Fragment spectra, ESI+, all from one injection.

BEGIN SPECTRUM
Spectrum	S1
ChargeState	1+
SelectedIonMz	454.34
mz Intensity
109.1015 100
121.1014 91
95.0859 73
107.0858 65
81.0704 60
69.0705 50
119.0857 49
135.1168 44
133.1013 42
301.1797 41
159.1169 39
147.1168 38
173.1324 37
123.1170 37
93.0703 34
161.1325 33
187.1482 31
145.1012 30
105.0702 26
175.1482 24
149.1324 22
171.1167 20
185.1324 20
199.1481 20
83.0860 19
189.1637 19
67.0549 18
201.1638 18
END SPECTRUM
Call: Best ion formula, uncertain: C30H45O3+. The selected precursor is its M+1 isotope peak. Elutes at 5.6 min.

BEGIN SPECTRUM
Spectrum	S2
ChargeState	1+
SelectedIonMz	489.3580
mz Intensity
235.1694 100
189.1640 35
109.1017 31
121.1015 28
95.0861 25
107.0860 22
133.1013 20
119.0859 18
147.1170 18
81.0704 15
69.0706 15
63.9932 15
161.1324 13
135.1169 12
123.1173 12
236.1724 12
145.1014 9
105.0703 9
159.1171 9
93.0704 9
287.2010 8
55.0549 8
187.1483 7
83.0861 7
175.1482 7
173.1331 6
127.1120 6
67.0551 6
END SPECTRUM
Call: By mass alone: 173.1331 C13H17+, 161.1324 C12H17+, 159.1171 C12H15+, 145.1014 C11H13+, 127.1120 C8H15O+, 119.0859 C9H11+, 109.1017 C8H13+, 107.0860 C8H11+, 105.0703 C8H9+, 95.0861 C7H11+, 93.0704 C7H9+, 83.0861 C6H11+, 81.0704 C6H9+, 69.0706 C5H9+, 67.0551 C5H7+, 55.0549 C4H7+. Formula: undetermined. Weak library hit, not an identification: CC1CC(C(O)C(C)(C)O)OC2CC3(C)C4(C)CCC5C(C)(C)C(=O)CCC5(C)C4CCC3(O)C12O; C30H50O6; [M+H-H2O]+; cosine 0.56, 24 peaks. Elutes at 5.5 min.

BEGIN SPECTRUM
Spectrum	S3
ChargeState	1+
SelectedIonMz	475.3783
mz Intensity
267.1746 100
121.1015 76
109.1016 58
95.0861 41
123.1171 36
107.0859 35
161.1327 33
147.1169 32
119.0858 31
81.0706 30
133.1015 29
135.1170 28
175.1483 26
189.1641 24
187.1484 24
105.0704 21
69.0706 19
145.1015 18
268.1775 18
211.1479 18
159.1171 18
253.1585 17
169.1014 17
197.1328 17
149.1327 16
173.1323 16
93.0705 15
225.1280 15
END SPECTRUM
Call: By mass alone: 173.1323 C13H17+, 169.1014 C13H13+, 161.1327 C12H17+, 159.1171 C12H15+, 149.1327 C11H17+, 145.1015 C11H13+, 119.0858 C9H11+, 109.1016 C8H13+, 107.0859 C8H11+, 105.0704 C8H9+, 95.0861 C7H11+, 93.0705 C7H9+, 81.0706 C6H9+, 69.0706 C5H9+. Formula: undetermined. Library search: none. Elutes at 5.5 min.

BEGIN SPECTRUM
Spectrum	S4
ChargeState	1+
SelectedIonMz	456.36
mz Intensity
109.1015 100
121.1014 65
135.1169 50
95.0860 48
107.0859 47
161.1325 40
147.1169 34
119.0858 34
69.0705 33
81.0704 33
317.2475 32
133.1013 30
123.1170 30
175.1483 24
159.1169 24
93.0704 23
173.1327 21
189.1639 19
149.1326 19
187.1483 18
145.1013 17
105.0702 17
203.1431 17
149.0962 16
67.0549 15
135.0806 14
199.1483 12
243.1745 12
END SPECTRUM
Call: By mass alone: 173.1327 C13H17+, 161.1325 C12H17+, 159.1169 C12H15+, 149.1326 C11H17+, 145.1013 C11H13+, 119.0858 C9H11+, 109.1015 C8H13+, 107.0859 C8H11+, 105.0702 C8H9+, 95.0860 C7H11+, 93.0704 C7H9+, 81.0704 C6H9+, 69.0705 C5H9+, 67.0549 C5H7+. Formula: undetermined. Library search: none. Elutes at 5.6 min.

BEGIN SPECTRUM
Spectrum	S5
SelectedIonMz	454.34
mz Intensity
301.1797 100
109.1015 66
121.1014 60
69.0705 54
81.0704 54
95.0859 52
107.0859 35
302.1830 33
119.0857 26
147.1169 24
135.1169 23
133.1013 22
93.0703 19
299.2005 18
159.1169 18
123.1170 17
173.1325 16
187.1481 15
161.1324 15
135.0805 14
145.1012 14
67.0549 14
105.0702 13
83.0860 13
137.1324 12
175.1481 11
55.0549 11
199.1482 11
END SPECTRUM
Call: Best ion formula, uncertain: C30H45O3+. The selected precursor is its M+1 isotope peak. Elutes at 5.5 min.

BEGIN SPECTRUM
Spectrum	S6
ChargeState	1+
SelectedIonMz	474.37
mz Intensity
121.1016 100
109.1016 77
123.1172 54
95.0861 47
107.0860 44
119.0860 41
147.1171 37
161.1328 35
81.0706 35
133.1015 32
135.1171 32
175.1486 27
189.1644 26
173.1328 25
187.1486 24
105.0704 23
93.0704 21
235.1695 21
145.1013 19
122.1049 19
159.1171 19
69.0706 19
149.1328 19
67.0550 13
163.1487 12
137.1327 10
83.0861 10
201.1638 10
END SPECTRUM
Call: By mass alone: 173.1328 C13H17+, 163.1487 C12H19+, 161.1328 C12H17+, 159.1171 C12H15+, 149.1328 C11H17+, 145.1013 C11H13+, 137.1327 C10H17+, 119.0860 C9H11+, 109.1016 C8H13+, 107.0860 C8H11+, 105.0704 C8H9+, 95.0861 C7H11+, 93.0704 C7H9+, 83.0861 C6H11+, 81.0706 C6H9+, 69.0706 C5H9+, 67.0550 C5H7+. Formula: undetermined. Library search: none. Elutes at 5.5 min.

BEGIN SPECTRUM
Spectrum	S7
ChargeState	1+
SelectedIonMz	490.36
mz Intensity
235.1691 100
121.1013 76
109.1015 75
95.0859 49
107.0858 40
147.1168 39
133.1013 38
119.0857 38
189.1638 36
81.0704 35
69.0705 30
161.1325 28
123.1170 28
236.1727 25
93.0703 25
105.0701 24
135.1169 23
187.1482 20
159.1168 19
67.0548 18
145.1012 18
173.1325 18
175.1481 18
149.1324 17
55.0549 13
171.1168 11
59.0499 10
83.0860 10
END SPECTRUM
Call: Ion formula C30H49O5+; adduct and structure open. The selected precursor is its M+1 isotope peak. Elutes at 5.5 min.

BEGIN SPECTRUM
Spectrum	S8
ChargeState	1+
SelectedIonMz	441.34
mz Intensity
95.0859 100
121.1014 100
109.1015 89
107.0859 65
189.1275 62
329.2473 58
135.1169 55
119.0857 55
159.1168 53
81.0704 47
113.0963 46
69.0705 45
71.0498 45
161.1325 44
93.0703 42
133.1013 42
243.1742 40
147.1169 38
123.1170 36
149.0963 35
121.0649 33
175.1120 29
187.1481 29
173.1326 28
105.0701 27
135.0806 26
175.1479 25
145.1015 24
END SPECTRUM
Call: By mass alone: 173.1326 C13H17+, 161.1325 C12H17+, 159.1168 C12H15+, 149.0963 C10H13O+, 145.1015 C11H13+, 121.0649 C8H9O+, 119.0857 C9H11+, 113.0963 C7H13O+, 109.1015 C8H13+, 107.0859 C8H11+, 105.0701 C8H9+, 95.0859 C7H11+, 93.0703 C7H9+, 81.0704 C6H9+, 71.0498 C4H7O+, 69.0705 C5H9+. Formula: undetermined. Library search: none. Elutes at 5.6 min.

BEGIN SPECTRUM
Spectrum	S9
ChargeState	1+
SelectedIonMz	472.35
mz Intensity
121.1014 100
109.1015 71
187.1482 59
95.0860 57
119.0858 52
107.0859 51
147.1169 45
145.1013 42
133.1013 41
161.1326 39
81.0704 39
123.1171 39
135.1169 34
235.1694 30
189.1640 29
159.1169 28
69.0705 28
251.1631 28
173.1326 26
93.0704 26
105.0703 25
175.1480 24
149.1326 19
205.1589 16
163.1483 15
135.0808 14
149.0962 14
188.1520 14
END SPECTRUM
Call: Ion formula C30H47O4+; adduct and structure open. The selected precursor is its M+1 isotope peak. Elutes at 5.5 min.

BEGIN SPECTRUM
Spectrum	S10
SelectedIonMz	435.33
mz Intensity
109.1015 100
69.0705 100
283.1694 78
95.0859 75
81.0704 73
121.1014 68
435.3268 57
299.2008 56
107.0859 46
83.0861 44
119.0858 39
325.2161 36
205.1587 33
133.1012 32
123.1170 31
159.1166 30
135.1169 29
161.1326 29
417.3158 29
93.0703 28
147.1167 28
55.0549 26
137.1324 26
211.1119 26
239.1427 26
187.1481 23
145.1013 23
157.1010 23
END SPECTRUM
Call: By mass alone: 161.1326 C12H17+, 159.1166 C12H15+, 157.1010 C12H13+, 145.1013 C11H13+, 137.1324 C10H17+, 119.0858 C9H11+, 109.1015 C8H13+, 107.0859 C8H11+, 95.0859 C7H11+, 93.0703 C7H9+, 83.0861 C6H11+, 81.0704 C6H9+, 69.0705 C5H9+, 55.0549 C4H7+. Formula: undetermined. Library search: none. Elutes at 5.5 min.

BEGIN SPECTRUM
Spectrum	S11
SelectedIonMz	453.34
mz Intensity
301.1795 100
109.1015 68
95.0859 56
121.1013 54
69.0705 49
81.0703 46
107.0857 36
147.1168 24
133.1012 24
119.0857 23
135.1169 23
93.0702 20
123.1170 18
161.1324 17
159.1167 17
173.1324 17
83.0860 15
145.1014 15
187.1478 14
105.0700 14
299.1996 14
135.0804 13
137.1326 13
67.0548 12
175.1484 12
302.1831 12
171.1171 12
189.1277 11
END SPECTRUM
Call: By mass alone: 173.1324 C13H17+, 171.1171 C13H15+, 161.1324 C12H17+, 159.1167 C12H15+, 145.1014 C11H13+, 137.1326 C10H17+, 119.0857 C9H11+, 109.1015 C8H13+, 107.0857 C8H11+, 105.0700 C8H9+, 95.0859 C7H11+, 93.0702 C7H9+, 83.0860 C6H11+, 81.0703 C6H9+, 69.0705 C5H9+, 67.0548 C5H7+. Formula: undetermined. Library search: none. Elutes at 5.4 min.

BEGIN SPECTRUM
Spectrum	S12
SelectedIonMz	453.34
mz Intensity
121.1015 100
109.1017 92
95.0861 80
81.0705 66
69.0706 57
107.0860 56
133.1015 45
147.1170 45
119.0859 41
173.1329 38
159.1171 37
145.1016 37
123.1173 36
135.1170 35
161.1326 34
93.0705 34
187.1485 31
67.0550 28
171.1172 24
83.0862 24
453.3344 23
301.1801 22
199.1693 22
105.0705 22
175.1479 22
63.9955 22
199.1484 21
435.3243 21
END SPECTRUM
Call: By mass alone: 173.1329 C13H17+, 171.1172 C13H15+, 161.1326 C12H17+, 159.1171 C12H15+, 145.1016 C11H13+, 119.0859 C9H11+, 109.1017 C8H13+, 107.0860 C8H11+, 105.0705 C8H9+, 95.0861 C7H11+, 93.0705 C7H9+, 83.0862 C6H11+, 81.0705 C6H9+, 69.0706 C5H9+, 67.0550 C5H7+. Formula: undetermined. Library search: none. Elutes at 5.5 min.

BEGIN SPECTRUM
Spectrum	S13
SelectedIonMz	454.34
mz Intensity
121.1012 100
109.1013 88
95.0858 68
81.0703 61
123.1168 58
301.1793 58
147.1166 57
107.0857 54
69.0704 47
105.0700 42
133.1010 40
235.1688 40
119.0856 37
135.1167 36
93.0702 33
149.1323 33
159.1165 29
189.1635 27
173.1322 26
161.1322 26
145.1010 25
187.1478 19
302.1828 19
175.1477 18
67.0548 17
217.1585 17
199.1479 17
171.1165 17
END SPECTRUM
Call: Ion formula C30H45O3+; adduct and structure open. The selected precursor is its M+1 isotope peak. Elutes at 5.5 min.

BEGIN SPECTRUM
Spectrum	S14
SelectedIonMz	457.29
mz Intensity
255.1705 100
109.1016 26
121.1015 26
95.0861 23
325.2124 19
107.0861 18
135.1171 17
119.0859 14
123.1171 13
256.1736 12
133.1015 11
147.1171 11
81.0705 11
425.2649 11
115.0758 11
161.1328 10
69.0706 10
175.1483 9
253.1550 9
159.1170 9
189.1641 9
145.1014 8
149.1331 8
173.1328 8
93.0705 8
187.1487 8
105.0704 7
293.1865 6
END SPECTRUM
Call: By mass alone: 173.1328 C13H17+, 161.1328 C12H17+, 159.1170 C12H15+, 149.1331 C11H17+, 145.1014 C11H13+, 119.0859 C9H11+, 115.0758 C6H11O2+, 109.1016 C8H13+, 107.0861 C8H11+, 105.0704 C8H9+, 95.0861 C7H11+, 93.0705 C7H9+, 81.0705 C6H9+, 69.0706 C5H9+. Formula: undetermined. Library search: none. Elutes at 5.5 min.

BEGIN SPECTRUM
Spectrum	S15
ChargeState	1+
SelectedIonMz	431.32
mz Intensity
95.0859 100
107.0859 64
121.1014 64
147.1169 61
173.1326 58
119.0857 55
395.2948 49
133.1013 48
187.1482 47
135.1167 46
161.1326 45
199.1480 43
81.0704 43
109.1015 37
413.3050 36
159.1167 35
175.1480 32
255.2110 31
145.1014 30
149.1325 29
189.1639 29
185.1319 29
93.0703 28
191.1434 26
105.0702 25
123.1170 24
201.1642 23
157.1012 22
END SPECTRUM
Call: By mass alone: 173.1326 C13H17+, 161.1326 C12H17+, 159.1167 C12H15+, 157.1012 C12H13+, 149.1325 C11H17+, 145.1014 C11H13+, 119.0857 C9H11+, 109.1015 C8H13+, 107.0859 C8H11+, 105.0702 C8H9+, 95.0859 C7H11+, 93.0703 C7H9+, 81.0704 C6H9+. Formula: undetermined. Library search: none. Elutes at 5.6 min.

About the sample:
Source: Euphorbiaceae
Acquired on: Q-Exactive Plus
Preparation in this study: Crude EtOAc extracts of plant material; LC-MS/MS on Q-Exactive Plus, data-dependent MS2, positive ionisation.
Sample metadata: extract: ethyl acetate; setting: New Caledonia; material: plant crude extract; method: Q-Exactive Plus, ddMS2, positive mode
Title: New Caledonian Euphorbiaceae part2
